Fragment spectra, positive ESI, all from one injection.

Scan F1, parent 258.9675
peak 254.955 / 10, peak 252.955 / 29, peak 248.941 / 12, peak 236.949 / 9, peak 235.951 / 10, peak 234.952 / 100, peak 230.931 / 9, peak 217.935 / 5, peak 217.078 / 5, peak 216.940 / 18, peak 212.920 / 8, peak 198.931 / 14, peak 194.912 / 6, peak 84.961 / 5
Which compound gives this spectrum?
Reads as inorganic or metal-containing ion. Estimated probability 0.80. RT = 4.3 min

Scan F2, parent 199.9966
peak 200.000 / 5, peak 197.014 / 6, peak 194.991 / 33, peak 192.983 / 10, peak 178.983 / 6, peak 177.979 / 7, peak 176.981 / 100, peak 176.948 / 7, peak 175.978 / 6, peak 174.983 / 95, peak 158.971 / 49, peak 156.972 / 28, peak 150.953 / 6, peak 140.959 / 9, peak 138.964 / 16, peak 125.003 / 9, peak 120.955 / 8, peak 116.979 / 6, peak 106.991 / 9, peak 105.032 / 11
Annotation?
Reads as inorganic or metal-containing ion. Estimated probability 0.80. RT = 4.5 min

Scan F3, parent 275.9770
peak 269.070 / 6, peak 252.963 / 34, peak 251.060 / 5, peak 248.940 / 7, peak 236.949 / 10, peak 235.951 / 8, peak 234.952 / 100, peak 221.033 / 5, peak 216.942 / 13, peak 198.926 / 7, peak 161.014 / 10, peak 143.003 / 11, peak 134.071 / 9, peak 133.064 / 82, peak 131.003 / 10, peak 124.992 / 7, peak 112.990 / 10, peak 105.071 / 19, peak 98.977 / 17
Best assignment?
Reads as inorganic or metal-containing ion. This scan alone may not settle the call. Estimated probability 0.72. RT = 5.5 min

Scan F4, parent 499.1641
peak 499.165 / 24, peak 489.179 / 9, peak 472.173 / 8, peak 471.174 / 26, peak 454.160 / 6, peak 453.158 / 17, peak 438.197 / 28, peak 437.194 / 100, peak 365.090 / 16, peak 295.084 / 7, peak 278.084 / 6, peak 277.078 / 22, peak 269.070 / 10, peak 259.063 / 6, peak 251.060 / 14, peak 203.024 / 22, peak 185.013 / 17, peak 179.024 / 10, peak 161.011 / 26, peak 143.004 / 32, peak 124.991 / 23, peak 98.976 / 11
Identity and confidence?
Reads as metal adduct ion. Estimated probability 0.78. RT = 5.8 min

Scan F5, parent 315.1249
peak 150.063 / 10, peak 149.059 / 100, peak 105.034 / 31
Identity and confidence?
[M+H]+ of C18H18O5; probably Diethylene glycol dibenzoate, O=C(OCCOCCOC(=O)c1ccccc1)c1ccccc1 or a near isomer. Estimated probability 0.89. RT = 7.1 min.
Peak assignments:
105.034 C7H5O+
149.059 C9H9O2+ loss of C9H10O3
Possible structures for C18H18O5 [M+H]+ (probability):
Diethylene glycol dibenzoate, O=C(OCCOCCOC(=O)c1ccccc1)c1ccccc1 0.45
not listed 0.55

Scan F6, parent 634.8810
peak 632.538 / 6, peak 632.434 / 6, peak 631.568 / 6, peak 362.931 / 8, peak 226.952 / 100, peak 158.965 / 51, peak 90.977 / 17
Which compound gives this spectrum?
Reads as inorganic or metal-containing ion. Estimated probability 0.80. RT = 9.4 min

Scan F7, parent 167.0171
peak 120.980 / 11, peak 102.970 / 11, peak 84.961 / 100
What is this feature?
Reads as inorganic or metal-containing ion. Estimated probability 0.80. RT = 5.2 min

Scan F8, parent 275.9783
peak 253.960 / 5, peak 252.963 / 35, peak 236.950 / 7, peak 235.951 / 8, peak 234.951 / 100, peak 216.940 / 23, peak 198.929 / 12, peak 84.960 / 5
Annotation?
Reads as inorganic or metal-containing ion. Estimated probability 0.80. RT = 4.9 min

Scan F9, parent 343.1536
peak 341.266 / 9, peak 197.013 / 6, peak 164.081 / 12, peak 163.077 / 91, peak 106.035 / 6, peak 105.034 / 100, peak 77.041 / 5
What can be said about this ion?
[M+H]+ of C20H22O5; probably Di(propylene glycol) dibenzoate, CC(COCC(C)OC(=O)c1ccccc1)OC(=O)c1ccccc1 or a near isomer. Estimated probability 0.83. RT = 4.8 min.
Peak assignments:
105.034 C7H5O+
163.077 C10H11O2+ loss of C10H12O3
Possible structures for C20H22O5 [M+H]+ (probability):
Di(propylene glycol) dibenzoate, CC(COCC(C)OC(=O)c1ccccc1)OC(=O)c1ccccc1 0.41
2-(2-benzoyloxypropoxy)propyl benzoate, CC(COC(=O)c1ccccc1)OCC(C)OC(=O)c1ccccc1 0.11
3-(3-benzoyloxypropoxy)propyl benzoate, O=C(OCCCOCCCOC(=O)c1ccccc1)c1ccccc1 0.10
2-(1-benzoyloxypropan-2-yloxy)propyl benzoate, CC(COC(=O)c1ccccc1)OC(C)COC(=O)c1ccccc1 0.09
not listed 0.29

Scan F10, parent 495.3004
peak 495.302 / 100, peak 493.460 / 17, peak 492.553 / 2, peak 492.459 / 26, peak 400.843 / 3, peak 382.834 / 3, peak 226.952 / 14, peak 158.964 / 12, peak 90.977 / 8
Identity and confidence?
The ion is C29H45NaO3P+. This ion alone may not settle the call. RT = 9.3 min

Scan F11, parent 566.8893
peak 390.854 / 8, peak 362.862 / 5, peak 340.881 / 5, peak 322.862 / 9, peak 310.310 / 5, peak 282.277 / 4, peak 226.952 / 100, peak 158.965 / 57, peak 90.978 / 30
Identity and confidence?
Reads as inorganic or metal-containing ion. Estimated probability 0.80. RT = 9.5 min

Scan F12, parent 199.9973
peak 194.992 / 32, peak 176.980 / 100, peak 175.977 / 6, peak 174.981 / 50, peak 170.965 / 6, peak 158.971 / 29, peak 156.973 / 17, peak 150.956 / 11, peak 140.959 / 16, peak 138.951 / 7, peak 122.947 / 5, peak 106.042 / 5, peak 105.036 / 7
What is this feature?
Reads as inorganic or metal-containing ion. Estimated probability 0.80. RT = 5.1 min

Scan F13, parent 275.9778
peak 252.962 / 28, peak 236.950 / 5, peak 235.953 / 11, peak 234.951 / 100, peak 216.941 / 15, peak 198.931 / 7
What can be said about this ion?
Reads as inorganic or metal-containing ion. Estimated probability 0.80. RT = 4.3 min

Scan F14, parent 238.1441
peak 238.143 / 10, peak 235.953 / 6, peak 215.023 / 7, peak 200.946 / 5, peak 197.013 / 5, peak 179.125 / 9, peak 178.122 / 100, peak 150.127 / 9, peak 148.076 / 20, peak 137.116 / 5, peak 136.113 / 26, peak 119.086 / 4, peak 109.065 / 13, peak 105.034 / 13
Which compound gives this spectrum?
Likely formula C13H19NO3 ([M+H]+, ion C13H20NO3+). Estimated probability 0.83. RT = 4.9 min.
Peak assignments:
105.034 C7H5O+ loss of C6H15NO2
109.065 C7H9O+ loss of C6H11NO2
119.086 C9H11+ loss of C4H9NO3
136.113 C9H14N+ loss of C4H6O3
148.076 C9H10NO+ loss of C4H10O2
150.127 C10H16N+ loss of C3H4O3
178.122 C11H16NO+ loss of C2H4O2
238.143 precursor

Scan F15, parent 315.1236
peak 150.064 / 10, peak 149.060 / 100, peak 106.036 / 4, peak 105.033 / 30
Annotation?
[M+H]+ of C18H18O5, probably Diethylene glycol dibenzoate, O=C(OCCOCCOC(=O)c1ccccc1)c1ccccc1. Estimated probability 0.84. RT = 8.1 min.
Peak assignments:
105.033 C7H5O+ benzoyl
149.060 C9H9O2+ (piece *CCOC(=O)c1ccccc1)
Possible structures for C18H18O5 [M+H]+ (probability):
Diethylene glycol dibenzoate, O=C(OCCOCCOC(=O)c1ccccc1)c1ccccc1 0.84
not listed 0.16

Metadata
Mass spectrometer: impact
Method: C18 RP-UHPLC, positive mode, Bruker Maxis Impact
Run type: blank
Data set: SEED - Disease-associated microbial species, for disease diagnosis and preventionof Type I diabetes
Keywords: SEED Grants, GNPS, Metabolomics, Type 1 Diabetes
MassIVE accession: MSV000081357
